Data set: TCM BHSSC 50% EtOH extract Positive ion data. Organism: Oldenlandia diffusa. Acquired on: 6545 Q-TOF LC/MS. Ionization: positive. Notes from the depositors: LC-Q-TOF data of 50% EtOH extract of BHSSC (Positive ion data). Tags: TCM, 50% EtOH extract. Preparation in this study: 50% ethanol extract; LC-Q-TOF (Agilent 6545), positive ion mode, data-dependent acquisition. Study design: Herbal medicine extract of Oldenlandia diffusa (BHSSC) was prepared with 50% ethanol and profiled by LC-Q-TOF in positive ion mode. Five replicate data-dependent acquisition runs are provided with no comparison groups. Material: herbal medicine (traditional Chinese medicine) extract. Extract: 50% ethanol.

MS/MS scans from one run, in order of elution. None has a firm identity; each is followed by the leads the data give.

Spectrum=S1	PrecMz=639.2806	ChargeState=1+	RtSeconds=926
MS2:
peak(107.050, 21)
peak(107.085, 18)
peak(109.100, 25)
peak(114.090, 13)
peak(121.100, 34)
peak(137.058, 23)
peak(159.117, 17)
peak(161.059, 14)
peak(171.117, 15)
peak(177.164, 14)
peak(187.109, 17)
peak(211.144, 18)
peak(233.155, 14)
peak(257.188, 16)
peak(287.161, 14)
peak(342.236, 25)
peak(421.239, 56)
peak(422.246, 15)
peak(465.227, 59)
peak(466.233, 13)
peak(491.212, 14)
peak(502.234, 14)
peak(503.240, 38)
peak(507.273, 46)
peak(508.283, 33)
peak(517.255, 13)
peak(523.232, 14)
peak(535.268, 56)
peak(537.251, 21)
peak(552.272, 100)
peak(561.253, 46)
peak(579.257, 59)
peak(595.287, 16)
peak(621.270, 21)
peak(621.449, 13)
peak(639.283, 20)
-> Best ion formula, uncertain: C36H39N4O7+. This spectrum alone may not be enough to confirm it. Estimated probability 0.55.
Annotated peaks: 107.085: C8H11+; 109.100: C8H13+; 137.058: C8H9O2+; 159.117: C12H15+; 161.059: C10H9O2+; 171.117: C13H15+; 177.164: C13H21+; 187.109: C11H13N3+•; 211.144: C11H19N2O2+; 287.161: C13H23N2O5+; 422.246: C30H32NO+; 491.212: C35H27N2O+ (loss of CH12N2O6); 508.283: C34H38NO3+ (loss of C2HN3O4); 517.255: C32H37O6+ (loss of C4H2N4O); 523.232: C31H31N4O4+ (loss of C5H8O3); 537.251: C32H33N4O4+ (loss of C4H6O3); 552.272: C35H38NO5+ (loss of CHN3O2); 579.257: C34H35N4O5+ (loss of C2H4O2); 595.287: C35H39N4O5+ (loss of CO2); 621.270: C36H37N4O6+ (loss of H2O); 639.283: C36H39N4O7+ (precursor)

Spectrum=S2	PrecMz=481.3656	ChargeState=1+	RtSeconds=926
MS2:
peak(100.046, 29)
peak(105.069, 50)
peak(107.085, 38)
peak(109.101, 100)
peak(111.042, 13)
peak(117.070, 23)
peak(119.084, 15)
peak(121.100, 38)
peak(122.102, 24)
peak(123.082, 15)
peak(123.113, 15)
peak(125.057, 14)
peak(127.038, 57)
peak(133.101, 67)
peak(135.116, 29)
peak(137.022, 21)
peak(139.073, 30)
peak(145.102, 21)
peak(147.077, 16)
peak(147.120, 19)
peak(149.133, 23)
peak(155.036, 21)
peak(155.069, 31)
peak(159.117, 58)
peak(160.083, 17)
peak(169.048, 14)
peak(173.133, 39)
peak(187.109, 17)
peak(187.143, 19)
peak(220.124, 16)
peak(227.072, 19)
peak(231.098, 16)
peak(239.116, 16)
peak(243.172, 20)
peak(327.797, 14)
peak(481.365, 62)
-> Best ion formula, uncertain: C30H50NaO3+. Another ion of the same compound would help confirm this. Estimated probability 0.73.
Annotated peaks: 105.069: C8H9+; 107.085: C8H11+; 109.101: C8H13+; 111.042: C4H8NaO2+; 117.070: C9H9+; 125.057: C5H10NaO2+; 127.038: C6H7O3+; 135.116: C10H15+; 139.073: C6H12NaO2+; 145.102: C11H13+; 147.077: C8H12NaO+; 155.069: C8H11O3+; 159.117: C12H15+; 187.109: C11H16NaO+; 231.098: C12H16NaO3+; 481.365: C30H50NaO3+ (precursor)

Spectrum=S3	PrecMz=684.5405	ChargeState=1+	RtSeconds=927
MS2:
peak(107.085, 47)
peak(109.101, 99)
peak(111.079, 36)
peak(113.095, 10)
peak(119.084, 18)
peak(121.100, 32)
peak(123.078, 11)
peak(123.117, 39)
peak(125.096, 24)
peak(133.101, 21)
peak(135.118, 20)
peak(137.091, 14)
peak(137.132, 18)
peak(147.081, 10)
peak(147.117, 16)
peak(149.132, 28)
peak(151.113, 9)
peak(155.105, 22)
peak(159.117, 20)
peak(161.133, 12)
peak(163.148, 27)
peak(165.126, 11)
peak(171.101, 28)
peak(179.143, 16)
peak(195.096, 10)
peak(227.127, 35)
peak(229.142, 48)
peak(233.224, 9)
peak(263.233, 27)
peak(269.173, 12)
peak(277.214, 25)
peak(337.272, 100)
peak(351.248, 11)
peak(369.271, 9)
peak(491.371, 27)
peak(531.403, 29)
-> Fragments with one fitting formula: 163.148 C12H19+, 159.117 C12H15+, 149.132 C11H17+, 137.132 C10H17+, 125.096 C8H13O+, 123.117 C9H15+, 119.084 C9H11+, 109.101 C8H13+, 107.085 C8H11+. No formula scored well. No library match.

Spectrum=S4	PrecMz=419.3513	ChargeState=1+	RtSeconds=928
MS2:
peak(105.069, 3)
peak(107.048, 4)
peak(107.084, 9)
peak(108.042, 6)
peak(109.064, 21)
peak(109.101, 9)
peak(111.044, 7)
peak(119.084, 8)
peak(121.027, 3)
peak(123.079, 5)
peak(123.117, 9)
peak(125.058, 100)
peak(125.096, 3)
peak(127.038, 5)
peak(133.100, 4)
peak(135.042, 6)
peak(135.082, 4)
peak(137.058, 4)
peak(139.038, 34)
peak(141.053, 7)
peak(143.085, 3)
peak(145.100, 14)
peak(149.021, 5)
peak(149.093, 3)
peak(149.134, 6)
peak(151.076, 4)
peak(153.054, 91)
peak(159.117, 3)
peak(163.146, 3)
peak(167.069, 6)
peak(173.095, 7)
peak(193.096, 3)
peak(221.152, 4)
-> Best ion formula, uncertain: C27H47O3+. Likely class: Prenol lipids. Estimated probability 0.83.
Annotated peaks: 109.064: C7H9O+; 109.101: C8H13+; 111.044: C6H7O2+; 119.084: C9H11+; 123.079: C8H11O+; 123.117: C9H15+; 125.058: C7H9O2+; 127.038: C6H7O3+; 139.038: C7H7O3+; 141.053: C7H9O3+; 145.100: C11H13+; 153.054: C8H9O3+; 167.069: C9H11O3+; 173.095: C12H13O+

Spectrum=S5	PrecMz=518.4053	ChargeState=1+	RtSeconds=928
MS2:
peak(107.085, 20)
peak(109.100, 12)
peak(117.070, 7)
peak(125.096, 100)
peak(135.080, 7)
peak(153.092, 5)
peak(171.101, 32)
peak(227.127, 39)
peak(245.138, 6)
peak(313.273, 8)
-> Best ion formula, uncertain: C28H56NO7+.
Annotated peaks: 107.085: C8H11+; 109.100: C8H13+; 117.070: C9H9+; 125.096: C8H13O+; 135.080: C9H11O+; 171.101: C9H15O3+; 227.127: C12H19O4+; 245.138: C12H21O5+; 313.273: C19H37O3+

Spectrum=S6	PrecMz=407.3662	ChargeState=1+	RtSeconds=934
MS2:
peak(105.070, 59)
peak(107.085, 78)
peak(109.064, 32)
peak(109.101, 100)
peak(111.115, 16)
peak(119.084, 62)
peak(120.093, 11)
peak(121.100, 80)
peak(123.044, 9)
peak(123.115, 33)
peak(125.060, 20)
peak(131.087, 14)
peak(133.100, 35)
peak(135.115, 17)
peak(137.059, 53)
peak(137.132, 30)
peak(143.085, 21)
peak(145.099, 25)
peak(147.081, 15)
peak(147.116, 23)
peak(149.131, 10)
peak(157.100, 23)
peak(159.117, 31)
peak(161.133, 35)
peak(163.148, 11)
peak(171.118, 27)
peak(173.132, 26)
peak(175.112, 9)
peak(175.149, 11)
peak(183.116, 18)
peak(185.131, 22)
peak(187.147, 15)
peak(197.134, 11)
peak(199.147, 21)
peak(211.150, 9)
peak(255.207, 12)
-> Fragments with one fitting formula: 173.132 C13H17+, 163.148 C12H19+, 159.117 C12H15+, 157.100 C12H13+, 149.131 C11H17+, 147.116 C11H15+, 143.085 C11H11+, 137.132 C10H17+, 135.115 C10H15+, 119.084 C9H11+, 109.101 C8H13+, 107.085 C8H11+, 105.070 C8H9+. Ranked ion formulas (unconfirmed): C30H47+ 0.21. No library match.

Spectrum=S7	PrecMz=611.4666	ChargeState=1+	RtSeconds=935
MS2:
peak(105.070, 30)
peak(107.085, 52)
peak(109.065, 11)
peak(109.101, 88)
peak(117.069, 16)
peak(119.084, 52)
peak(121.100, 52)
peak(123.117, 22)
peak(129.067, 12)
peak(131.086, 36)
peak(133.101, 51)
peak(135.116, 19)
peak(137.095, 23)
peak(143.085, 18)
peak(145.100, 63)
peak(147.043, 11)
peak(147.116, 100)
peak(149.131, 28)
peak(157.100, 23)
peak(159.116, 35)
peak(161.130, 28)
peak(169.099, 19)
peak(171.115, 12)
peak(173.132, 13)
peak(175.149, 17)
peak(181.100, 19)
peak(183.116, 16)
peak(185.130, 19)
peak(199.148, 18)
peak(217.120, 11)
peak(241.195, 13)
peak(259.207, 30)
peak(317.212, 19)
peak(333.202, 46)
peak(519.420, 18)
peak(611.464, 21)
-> Fragments with one fitting formula: 173.132 C13H17+, 159.116 C12H15+, 157.100 C12H13+, 149.131 C11H17+, 147.116 C11H15+, 145.100 C11H13+, 143.085 C11H11+, 135.116 C10H15+, 131.086 C10H11+, 123.117 C9H15+, 119.084 C9H11+, 117.069 C9H9+, 109.101 C8H13+, 109.065 C7H9O+, 107.085 C8H11+, 105.070 C8H9+. No formula scored well. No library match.

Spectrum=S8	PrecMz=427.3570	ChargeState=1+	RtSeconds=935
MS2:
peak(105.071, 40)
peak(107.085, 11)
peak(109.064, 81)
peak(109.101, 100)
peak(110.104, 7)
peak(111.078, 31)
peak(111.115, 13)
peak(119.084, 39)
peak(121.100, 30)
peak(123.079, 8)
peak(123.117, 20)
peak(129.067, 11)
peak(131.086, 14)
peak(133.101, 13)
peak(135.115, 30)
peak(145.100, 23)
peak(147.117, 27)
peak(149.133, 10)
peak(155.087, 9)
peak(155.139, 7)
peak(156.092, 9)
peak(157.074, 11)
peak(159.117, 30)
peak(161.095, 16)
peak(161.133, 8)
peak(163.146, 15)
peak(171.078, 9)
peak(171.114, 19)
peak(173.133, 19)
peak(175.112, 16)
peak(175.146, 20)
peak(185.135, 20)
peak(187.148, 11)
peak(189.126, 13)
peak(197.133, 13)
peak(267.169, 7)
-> C29H47O2+; most likely C29H46O2 as [M+H]+. No structure assigned. Likely class: Steroids and steroid derivatives. Estimated probability 0.83.
Annotated peaks: 107.085: C8H11+; 109.064: C7H9O+; 109.101: C8H13+; 119.084: C9H11+; 123.117: C9H15+; 135.115: C10H15+; 145.100: C11H13+; 147.117: C11H15+; 159.117: C12H15+; 161.095: C11H13O+; 173.133: C13H17+; 175.146: C13H19+; 187.148: C14H19+; 189.126: C13H17O+

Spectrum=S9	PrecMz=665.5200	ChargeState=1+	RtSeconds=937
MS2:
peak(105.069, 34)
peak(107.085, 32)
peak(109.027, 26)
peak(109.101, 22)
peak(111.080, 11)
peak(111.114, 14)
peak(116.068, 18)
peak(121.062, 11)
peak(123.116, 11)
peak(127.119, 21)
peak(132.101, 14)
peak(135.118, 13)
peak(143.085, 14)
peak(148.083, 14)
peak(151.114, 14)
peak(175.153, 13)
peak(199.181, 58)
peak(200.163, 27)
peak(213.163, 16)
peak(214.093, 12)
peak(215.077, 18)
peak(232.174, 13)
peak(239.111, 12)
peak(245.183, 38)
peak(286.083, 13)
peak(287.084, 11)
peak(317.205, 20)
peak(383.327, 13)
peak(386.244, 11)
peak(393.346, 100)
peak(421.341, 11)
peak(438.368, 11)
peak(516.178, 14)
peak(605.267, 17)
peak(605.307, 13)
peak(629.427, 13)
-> Fragments with one fitting formula: 143.085 C11H11+, 123.116 C9H15+, 109.101 C8H13+, 107.085 C8H11+, 105.069 C8H9+. No formula scored well. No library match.

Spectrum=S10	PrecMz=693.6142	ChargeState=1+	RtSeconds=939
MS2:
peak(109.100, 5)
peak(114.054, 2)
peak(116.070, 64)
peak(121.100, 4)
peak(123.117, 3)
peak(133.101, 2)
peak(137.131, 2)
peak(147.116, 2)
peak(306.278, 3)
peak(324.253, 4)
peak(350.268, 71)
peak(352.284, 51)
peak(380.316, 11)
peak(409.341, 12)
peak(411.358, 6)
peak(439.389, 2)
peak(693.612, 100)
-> Best ion formula, uncertain: C42H81N2O5+. Estimated probability 0.77.
Annotated peaks: 109.100: C8H13+; 116.070: C5H10NO2+; 123.117: C9H15+; 306.278: C20H36NO+; 324.253: C19H34NO3+; 350.268: C21H36NO3+; 352.284: C21H38NO3+; 380.316: C23H42NO3+; 409.341: C24H45N2O3+; 411.358: C24H47N2O3+; 693.612: C42H81N2O5+ (precursor)

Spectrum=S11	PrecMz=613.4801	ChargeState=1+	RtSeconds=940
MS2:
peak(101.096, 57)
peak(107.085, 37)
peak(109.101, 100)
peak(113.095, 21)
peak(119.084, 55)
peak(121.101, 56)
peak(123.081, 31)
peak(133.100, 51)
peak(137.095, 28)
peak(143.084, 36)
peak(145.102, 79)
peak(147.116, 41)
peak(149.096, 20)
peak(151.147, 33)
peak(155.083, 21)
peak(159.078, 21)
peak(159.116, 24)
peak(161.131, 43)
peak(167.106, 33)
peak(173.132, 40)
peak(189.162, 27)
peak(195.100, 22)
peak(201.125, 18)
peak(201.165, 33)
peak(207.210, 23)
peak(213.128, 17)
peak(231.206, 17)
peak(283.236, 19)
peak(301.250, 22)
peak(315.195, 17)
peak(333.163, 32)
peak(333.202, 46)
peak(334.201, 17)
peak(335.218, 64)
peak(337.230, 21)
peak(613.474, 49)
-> Fragments with one fitting formula: 173.132 C13H17+, 161.131 C12H17+, 159.116 C12H15+, 151.147 C11H19+, 149.096 C10H13O+, 147.116 C11H15+, 143.084 C11H11+, 123.081 C8H11O+, 119.084 C9H11+, 109.101 C8H13+, 107.085 C8H11+, 101.096 C6H13O+. No formula scored well. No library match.

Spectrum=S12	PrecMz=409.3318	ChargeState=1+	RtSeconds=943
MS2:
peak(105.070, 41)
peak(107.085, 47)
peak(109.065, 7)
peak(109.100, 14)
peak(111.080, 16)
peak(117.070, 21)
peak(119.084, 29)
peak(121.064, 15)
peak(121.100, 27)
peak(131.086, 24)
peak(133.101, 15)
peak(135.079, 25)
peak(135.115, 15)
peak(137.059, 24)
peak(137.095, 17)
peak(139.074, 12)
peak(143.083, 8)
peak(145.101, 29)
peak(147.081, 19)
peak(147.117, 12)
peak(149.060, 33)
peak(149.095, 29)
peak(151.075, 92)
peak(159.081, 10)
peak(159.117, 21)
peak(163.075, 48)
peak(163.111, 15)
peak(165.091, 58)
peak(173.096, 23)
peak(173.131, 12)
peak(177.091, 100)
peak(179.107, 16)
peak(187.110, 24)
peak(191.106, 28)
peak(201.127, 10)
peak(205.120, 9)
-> Best ion formula, uncertain: C25H45O4+. This scan alone may not settle the call. Estimated probability 0.88.
Annotated peaks: 105.070: C8H9+; 107.085: C8H11+; 109.065: C7H9O+; 109.100: C8H13+; 111.080: C7H11O+; 117.070: C9H9+; 119.084: C9H11+; 121.064: C8H9O+; 131.086: C10H11+; 135.115: C10H15+; 137.059: C8H9O2+; 137.095: C9H13O+; 139.074: C8H11O2+; 145.101: C11H13+; 147.081: C10H11O+; 147.117: C11H15+; 149.060: C9H9O2+; 149.095: C10H13O+; 151.075: C9H11O2+; 159.117: C12H15+; 163.075: C10H11O2+; 163.111: C11H15O+; 165.091: C10H13O2+; 173.096: C12H13O+; 173.131: C13H17+; 177.091: C11H13O2+; 179.107: C11H15O2+; 187.110: C13H15O+; 191.106: C12H15O2+; 201.127: C14H17O+; 205.120: C13H17O2+

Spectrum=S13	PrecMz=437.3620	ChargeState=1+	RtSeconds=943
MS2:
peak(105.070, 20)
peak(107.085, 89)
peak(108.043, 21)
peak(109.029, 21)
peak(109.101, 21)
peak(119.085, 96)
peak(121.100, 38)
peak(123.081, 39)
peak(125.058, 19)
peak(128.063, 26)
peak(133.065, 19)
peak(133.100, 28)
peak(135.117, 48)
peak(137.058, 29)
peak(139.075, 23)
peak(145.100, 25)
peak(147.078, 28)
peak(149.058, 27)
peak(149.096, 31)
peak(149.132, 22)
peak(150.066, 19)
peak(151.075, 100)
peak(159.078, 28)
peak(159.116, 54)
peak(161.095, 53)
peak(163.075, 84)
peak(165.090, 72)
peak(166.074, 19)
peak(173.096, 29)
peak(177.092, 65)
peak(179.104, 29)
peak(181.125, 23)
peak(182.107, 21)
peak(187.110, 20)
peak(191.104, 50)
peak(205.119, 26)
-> Best ion formula, uncertain: C27H49O4+. Estimated probability 0.60.
Annotated peaks: 105.070: C8H9+; 107.085: C8H11+; 109.029: C6H5O2+; 109.101: C8H13+; 119.085: C9H11+; 123.081: C8H11O+; 133.065: C9H9O+; 139.075: C8H11O2+; 149.096: C10H13O+; 149.132: C11H17+; 151.075: C9H11O2+; 159.116: C12H15+; 161.095: C11H13O+; 163.075: C10H11O2+; 165.090: C10H13O2+; 173.096: C12H13O+; 187.110: C13H15O+

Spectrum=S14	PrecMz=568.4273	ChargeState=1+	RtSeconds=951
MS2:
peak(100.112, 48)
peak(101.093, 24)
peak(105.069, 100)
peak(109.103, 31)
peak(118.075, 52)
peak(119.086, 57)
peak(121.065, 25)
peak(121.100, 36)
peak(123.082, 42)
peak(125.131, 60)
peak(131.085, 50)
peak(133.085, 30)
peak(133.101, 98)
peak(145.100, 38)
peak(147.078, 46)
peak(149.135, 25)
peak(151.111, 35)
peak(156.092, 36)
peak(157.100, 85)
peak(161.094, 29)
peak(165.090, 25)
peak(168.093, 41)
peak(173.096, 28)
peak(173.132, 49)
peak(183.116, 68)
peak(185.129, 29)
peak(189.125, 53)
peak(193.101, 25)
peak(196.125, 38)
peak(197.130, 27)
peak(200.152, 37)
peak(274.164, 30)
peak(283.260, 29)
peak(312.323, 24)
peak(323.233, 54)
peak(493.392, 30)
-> Neutral losses: C2H5NO2 to 493.392. Fragments with one fitting formula: 173.132 C13H17+, 157.100 C12H13+, 131.085 C10H11+, 121.065 C8H9O+, 119.086 C9H11+, 105.069 C8H9+, 100.112 C6H14N+. No formula scored well. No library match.

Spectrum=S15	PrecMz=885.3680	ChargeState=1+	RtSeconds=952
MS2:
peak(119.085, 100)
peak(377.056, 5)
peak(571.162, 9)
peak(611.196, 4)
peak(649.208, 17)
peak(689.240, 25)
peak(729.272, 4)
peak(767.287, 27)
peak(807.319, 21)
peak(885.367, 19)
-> [M+H]+ of C53H58O8P2; best candidate, uncertain: CC(C)(c1ccccc1)c1ccc(OP2(=O)OCC3(CO2)COP(=O)(Oc2ccc(C(C)(C)c4ccccc4)cc2C(C)(C)c2ccccc2)OC3)c(C(C)(C)c2ccccc2)c1. Estimated probability 0.70.
Ranked candidates for C53H58O8P2 [M+H]+: CC(C)(c1ccccc1)c1ccc(OP2(=O)OCC3(CO2)COP(=O)(Oc2ccc(C(C)(C)c4ccccc4)cc2C(C)(C)c2ccccc2)OC3)c(C(C)(C)c2ccccc2)c1 (70%); none of these (30%)
Annotated peaks: 119.085: C9H11+; 807.319: C47H53O8P2+ (loss of C6H6); 885.367: C53H59O8P2+ (precursor)

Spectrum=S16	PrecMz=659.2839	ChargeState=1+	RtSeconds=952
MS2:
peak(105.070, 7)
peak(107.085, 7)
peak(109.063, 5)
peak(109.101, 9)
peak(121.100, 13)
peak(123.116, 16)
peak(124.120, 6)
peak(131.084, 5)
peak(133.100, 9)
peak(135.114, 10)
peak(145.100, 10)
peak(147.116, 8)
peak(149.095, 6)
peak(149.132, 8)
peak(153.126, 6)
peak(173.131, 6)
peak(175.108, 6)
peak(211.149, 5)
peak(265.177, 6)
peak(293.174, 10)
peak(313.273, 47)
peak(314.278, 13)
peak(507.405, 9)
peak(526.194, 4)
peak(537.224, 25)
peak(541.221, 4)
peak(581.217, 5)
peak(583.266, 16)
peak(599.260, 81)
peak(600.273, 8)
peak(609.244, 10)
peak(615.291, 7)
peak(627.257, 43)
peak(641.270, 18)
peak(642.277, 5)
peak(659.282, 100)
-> Neutral losses: H2O to 641.270, CH4O to 627.257, C2H4O2 to 599.260. Ranked ion formulas (unconfirmed): C38H43O10+ 0.70; C36H44NaO10+ 0.18. Top candidate: [M+H]+ of C38H42O10. If C38H43O10+: assigned ions: 641.270 C38H41O9+, 627.257 C37H39O9+, 615.291 C37H43O8+, 609.244 C37H37O8+, 599.260 C36H39O8+, 583.266 C36H39O7+, 581.217 C35H33O8+, 541.221 C33H33O7+, 537.224 C34H33O6+, 293.174 C17H25O4+, 173.131 C13H17+, 153.126 C10H17O+, 149.132 C11H17+, 149.095 C10H13O+, 147.116 C11H15+, 145.100 C11H13+, 123.116 C9H15+, 109.101 C8H13+, 109.063 C7H9O+, 107.085 C8H11+, 105.070 C8H9+. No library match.
